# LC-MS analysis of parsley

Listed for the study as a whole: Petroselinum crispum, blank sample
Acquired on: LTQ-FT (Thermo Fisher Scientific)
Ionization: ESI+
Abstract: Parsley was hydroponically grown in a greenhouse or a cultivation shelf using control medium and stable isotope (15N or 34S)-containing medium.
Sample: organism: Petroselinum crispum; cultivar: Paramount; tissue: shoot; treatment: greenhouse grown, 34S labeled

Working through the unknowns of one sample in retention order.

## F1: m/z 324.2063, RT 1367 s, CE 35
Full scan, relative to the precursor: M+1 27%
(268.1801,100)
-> Tentative composition C20H26N3O+.

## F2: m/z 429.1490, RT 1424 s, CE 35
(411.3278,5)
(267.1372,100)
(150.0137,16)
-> Formula candidates: C22H25N2O5S+ (score 0.10, explains 65%). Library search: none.

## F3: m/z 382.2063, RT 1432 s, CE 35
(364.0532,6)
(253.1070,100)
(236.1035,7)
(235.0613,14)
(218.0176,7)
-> Formula candidates: C16H32NO9+ (score 0.12, explains 39%). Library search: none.
